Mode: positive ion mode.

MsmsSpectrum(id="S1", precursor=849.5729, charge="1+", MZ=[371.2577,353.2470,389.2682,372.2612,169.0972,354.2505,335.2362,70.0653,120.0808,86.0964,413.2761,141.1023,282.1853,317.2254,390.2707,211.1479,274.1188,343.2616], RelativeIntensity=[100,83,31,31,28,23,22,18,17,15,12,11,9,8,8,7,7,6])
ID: Small ions: 120.0808 C8H10N+, 86.0964 C5H12N+, 70.0653 C4H8N+. Eluted at 209 s.

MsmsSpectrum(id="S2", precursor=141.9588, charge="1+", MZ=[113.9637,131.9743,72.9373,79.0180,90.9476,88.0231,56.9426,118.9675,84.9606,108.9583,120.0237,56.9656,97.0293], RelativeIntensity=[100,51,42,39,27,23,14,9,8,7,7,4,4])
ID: Reads as inorganic or metal-containing ion. Confidence 0.80. Eluted at 210 s.

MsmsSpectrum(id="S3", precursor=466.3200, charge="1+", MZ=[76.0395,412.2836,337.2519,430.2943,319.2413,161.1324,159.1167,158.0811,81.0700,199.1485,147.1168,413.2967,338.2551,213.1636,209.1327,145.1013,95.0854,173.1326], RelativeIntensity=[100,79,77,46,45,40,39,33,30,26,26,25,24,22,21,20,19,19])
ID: [M+H]+ of C26H43NO6; best candidate, uncertain: glycohyocholic acid, CC(CCC(=O)NCC(=O)O)C1CCC2C3C(O)C(O)C4CC(O)CCC4(C)C3CCC12C. Likely class: Steroids and steroid derivatives. Confidence 0.67. Eluted at 212 s.
Structure candidates for C26H43NO6 [M+H]+, most likely first: glycohyocholic acid, CC(CCC(=O)NCC(=O)O)C1CCC2C3C(O)C(O)C4CC(O)CCC4(C)C3CCC12C 67%; something else 33%
Peaks: 76.0395: C2H6NO2+; 81.0700: C6H9+; 95.0854: C7H11+; 145.1013: C11H13+; 147.1168: C11H15+; 158.0811: C7H12NO3+; 159.1167: C12H15+; 161.1324: C12H17+; 173.1326: C13H17+; 199.1485: C15H19+; 209.1327: C16H17+; 213.1636: C16H21+; 319.2413: C24H31+; 337.2519: C24H33O+; 412.2836: C26H38NO3+ (3 H2O lost); 430.2943: C26H40NO4+ (2 H2O lost)

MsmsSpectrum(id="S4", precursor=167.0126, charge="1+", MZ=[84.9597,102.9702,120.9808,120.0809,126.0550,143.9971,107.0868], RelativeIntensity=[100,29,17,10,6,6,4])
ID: Probably not a sample metabolite as such: calcium adduct ion, CaC5H7N2O2+. This scan alone may not settle the call. Confidence 0.84. Eluted at 213 s.

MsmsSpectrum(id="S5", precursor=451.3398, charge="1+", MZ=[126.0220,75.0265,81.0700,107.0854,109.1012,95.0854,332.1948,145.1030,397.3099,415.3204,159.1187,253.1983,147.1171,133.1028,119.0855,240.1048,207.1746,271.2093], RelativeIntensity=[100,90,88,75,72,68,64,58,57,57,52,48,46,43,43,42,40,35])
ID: Mass differences fit 2 H2O to 415.3204, 3 H2O to 397.3099. Small ions: 147.1171 C11H15+, 119.0855 C9H11+, 109.1012 C8H13+, 107.0854 C8H11+, 95.0854 C7H11+, 81.0700 C6H9+. Eluted at 214 s.

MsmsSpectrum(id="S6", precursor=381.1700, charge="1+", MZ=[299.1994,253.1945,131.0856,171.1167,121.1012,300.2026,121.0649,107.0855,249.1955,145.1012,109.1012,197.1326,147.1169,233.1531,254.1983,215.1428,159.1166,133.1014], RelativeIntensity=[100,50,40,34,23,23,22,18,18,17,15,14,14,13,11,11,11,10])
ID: Small ions: 171.1167 C13H15+, 159.1166 C12H15+, 147.1169 C11H15+, 145.1012 C11H13+, 133.1014 C10H13+, 131.0856 C10H11+, 121.1012 C9H13+, 109.1012 C8H13+, 107.0855 C8H11+. Eluted at 219 s.

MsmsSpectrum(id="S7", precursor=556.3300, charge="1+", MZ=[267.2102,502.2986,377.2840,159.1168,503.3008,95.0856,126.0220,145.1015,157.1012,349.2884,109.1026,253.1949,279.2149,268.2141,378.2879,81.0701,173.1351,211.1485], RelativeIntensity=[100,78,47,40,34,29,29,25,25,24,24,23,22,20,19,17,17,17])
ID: Ion C29H50NO7S+, likely [M+H]+ of C29H49NO7S; structure open. Likely class: Steroids and steroid derivatives. Confidence 0.86. Eluted at 221 s.
Peaks: 81.0701: C6H9+; 95.0856: C7H11+; 126.0220: C2H8NO3S+; 145.1015: C11H13+; 157.1012: C12H13+; 159.1168: C12H15+; 173.1351: C10H21S+; 211.1485: C16H19+; 253.1949: C19H25+; 267.2102: C20H27+; 349.2884: C26H37+; 377.2840: C27H37O+; 502.2986: C29H44NO4S+ (3 H2O lost)

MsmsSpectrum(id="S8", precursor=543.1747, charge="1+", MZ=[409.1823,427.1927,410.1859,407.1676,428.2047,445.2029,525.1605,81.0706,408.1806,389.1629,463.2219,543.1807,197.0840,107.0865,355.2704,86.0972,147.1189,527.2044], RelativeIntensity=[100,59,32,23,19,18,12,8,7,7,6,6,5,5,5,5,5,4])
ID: Small ions: 107.0865 C8H11+, 86.0972 C5H12N+, 81.0706 C6H9+. Eluted at 227 s.

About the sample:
Organism or sample type: Mus musculus
Instrument: Q Exactive
Run details: method: RPLC positive mode Q Exactive; time: age 13.5 weeks; treatment: air (control); health: healthy; medium: high-fat diet; material: feces; genotype: Ldlr knockout
Project: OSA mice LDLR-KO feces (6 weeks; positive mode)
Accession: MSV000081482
